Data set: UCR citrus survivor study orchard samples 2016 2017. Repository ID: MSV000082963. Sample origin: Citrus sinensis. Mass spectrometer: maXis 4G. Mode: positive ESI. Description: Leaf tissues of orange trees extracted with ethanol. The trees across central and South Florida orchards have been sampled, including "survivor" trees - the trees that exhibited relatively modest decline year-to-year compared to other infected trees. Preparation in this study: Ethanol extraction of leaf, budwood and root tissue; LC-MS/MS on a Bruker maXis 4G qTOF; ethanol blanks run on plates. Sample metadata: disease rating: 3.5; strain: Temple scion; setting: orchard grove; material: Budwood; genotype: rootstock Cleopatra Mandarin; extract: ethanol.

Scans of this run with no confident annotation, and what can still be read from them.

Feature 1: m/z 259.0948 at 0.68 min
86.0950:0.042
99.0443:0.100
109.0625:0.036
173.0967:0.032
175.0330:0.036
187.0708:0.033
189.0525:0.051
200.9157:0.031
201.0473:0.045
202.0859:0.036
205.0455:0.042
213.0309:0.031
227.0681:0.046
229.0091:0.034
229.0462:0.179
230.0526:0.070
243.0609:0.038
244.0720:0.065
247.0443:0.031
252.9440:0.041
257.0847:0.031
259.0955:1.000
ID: Neutral losses: CH4O to 227.0681. Low-mass fragments fit 99.0443 C5H7O2+, 86.0950 C5H12N+. Formula candidates: C10H16ClN4O2+ (score 0.17, explains 62%).

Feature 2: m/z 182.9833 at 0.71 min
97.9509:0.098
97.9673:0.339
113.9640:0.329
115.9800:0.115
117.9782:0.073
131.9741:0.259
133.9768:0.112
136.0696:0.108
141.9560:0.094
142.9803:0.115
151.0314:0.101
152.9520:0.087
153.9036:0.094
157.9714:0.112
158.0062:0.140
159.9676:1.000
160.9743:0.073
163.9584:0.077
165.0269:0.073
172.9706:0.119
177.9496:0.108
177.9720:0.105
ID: Likely inorganic or metal-containing ion. This scan alone may not settle the call. (p = 0.77)

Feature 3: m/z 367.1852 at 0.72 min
96.8876:0.007
133.0635:0.006
133.1057:0.005
134.0569:0.007
160.0745:0.151 C10H10NO+
161.0759:0.021
205.1333:0.010 C12H17N2O+ (C6H10O5 lost)
220.9703:0.006
248.7328:0.007
322.1248:0.071 C16H20NO6+ (C2H7N lost)
348.0878:0.008
350.0070:0.005
356.0191:0.008
365.0951:0.018
367.1850:1.000 precursor
ID: [M+H]+ of C18H26N2O6; a weak lead is CN(C)CCc1c[nH]c2ccc(OC3OC(CO)C(O)C(O)C3O)cc12 or something close to it. (p = 0.52).
Candidates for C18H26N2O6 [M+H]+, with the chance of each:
  CN(C)CCc1c[nH]c2ccc(OC3OC(CO)C(O)C(O)C3O)cc12 (0.52)
  CN(C)CCc1c[nH]c2cc(OC3OC(CO)C(O)C(O)C3O)ccc12 (0.18)
  other (0.30)

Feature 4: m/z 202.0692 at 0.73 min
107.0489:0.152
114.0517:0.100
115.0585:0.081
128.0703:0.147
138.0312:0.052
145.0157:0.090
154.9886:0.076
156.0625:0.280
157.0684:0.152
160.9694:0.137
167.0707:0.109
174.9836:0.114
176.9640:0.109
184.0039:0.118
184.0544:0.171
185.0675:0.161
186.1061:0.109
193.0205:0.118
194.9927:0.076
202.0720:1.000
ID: Neutral losses: CH2O2 to 156.0625. Low-mass fragments fit 128.0703 C6H10NO2+.

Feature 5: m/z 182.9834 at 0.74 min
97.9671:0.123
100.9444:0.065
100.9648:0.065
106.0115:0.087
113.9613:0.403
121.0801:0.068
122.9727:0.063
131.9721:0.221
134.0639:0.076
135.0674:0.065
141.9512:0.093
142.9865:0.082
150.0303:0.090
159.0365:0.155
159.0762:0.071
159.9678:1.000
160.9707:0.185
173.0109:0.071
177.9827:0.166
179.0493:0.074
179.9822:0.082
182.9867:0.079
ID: Likely inorganic or metal-containing ion. This scan alone may not settle the call. (p = 0.78)

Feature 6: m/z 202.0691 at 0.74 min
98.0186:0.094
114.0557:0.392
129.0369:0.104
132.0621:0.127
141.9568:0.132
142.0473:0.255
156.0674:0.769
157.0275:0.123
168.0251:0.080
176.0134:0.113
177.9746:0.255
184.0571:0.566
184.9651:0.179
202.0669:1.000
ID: Neutral losses: H2O to 184.0571, C2H4O2 to 142.0473.

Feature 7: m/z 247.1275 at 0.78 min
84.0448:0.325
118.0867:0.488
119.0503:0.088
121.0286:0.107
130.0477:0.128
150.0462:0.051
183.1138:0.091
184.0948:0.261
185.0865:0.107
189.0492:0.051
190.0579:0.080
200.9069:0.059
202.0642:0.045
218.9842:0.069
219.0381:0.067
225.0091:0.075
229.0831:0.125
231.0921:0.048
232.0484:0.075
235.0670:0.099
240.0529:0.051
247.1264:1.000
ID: Likely formula C10H18N2O5 ([M+H]+, ion C10H19N2O5+).

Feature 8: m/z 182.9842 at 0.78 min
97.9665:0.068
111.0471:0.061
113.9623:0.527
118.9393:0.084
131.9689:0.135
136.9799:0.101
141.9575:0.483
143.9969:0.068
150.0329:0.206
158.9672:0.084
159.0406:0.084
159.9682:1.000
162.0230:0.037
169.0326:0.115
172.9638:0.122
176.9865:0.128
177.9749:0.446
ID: Likely inorganic or metal-containing ion. (p = 0.80)
